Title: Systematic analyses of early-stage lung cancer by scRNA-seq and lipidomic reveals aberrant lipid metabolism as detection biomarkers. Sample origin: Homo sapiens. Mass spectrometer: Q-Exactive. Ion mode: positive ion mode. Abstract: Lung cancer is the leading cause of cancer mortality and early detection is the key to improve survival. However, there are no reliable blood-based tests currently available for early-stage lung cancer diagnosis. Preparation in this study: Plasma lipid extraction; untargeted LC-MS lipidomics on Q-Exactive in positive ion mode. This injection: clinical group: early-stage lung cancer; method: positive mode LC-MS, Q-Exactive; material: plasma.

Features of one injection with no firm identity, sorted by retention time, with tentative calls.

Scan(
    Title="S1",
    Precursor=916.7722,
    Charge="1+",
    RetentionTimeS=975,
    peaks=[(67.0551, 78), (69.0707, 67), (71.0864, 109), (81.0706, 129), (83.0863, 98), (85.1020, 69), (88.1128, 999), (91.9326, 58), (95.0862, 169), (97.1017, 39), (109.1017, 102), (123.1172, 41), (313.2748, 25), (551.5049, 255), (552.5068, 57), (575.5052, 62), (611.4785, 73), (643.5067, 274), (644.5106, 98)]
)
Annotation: By mass alone: 109.1017 C8H13+, 95.0862 C7H11+, 88.1128 C5H14N+, 85.1020 C6H13+, 83.0863 C6H11+, 81.0706 C6H9+, 71.0864 C5H11+, 69.0707 C5H9+, 67.0551 C5H7+.

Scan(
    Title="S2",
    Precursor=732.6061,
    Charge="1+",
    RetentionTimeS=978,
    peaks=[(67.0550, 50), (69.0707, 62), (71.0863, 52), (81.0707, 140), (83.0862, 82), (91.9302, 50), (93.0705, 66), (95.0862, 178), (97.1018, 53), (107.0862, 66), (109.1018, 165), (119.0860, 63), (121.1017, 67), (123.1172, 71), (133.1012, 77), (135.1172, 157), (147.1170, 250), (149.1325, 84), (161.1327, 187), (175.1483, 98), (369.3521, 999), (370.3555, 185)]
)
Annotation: By mass alone: 135.1172 C10H15+, 123.1172 C9H15+, 121.1017 C9H13+, 119.0860 C9H11+, 109.1018 C8H13+, 107.0862 C8H11+, 97.1018 C7H13+, 95.0862 C7H11+, 93.0705 C7H9+, 83.0862 C6H11+, 81.0707 C6H9+, 71.0863 C5H11+, 69.0707 C5H9+, 67.0550 C5H7+.

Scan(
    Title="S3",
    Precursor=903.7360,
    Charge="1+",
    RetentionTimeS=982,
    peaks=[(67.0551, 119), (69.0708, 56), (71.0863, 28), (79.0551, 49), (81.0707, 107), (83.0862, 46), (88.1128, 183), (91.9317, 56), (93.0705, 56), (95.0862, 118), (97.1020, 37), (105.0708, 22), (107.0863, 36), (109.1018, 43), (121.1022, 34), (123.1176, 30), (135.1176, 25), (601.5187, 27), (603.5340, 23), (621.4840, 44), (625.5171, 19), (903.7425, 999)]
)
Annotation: Tentative composition C57H100NaO6+. Likely class: Glycerolipids. Confidence 0.76.
Fragment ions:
- 67.0551 C5H7+
- 69.0708 C5H9+
- 71.0863 C5H11+
- 79.0551 C6H7+
- 81.0707 C6H9+
- 83.0862 C6H11+
- 93.0705 C7H9+
- 95.0862 C7H11+
- 97.1020 C7H13+
- 105.0708 C8H9+
- 107.0863 C8H11+
- 109.1018 C8H13+
- 121.1022 C9H13+
- 123.1176 C9H15+
- 135.1176 C10H15+
- 625.5171 C39H70NaO4+
- 903.7425 C57H100NaO6+ (precursor)

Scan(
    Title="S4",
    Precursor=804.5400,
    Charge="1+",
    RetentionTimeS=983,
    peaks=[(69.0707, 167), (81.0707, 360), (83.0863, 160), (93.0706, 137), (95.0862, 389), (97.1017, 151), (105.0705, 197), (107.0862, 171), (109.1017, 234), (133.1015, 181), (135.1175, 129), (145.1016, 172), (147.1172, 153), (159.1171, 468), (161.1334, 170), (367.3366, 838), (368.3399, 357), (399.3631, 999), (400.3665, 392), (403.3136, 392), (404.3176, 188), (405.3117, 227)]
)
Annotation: By mass alone: 161.1334 C12H17+, 159.1171 C12H15+, 147.1172 C11H15+, 145.1016 C11H13+, 135.1175 C10H15+, 133.1015 C10H13+, 109.1017 C8H13+, 107.0862 C8H11+, 105.0705 C8H9+, 97.1017 C7H13+, 95.0862 C7H11+, 93.0706 C7H9+, 83.0863 C6H11+, 81.0707 C6H9+, 69.0707 C5H9+.

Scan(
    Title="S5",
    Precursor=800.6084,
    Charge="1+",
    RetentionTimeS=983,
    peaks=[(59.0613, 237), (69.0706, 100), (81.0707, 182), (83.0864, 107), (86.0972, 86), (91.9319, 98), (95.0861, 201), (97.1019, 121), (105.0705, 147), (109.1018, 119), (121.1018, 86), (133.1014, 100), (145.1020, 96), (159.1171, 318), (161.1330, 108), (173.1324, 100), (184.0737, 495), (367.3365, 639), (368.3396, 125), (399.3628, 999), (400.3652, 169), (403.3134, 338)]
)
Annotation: By mass alone: 161.1330 C12H17+, 145.1020 C11H13+, 133.1014 C10H13+, 121.1018 C9H13+, 109.1018 C8H13+, 105.0705 C8H9+, 97.1019 C7H13+, 95.0861 C7H11+, 86.0972 C5H12N+, 83.0864 C6H11+, 81.0707 C6H9+, 69.0706 C5H9+, 59.0613 C2H7N2+.

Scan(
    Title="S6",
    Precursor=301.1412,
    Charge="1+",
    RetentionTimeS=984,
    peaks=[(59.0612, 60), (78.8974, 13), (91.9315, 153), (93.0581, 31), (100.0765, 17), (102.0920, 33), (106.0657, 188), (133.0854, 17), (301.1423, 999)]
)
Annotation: By mass alone: 106.0657 C7H8N+, 59.0612 C2H7N2+.

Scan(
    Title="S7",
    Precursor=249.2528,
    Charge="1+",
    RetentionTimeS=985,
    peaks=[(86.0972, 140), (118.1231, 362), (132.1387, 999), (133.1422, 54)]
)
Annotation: By mass alone: 132.1387 C7H18NO+, 118.1231 C6H16NO+.

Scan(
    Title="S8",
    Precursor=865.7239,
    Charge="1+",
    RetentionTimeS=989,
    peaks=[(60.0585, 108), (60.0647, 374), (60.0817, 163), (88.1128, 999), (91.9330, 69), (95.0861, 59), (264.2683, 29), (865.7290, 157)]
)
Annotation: Composition C54H98NaO6+; not identified further. This ion alone may not settle the call. Some main peaks are unassigned, so the spectrum may be mixed.
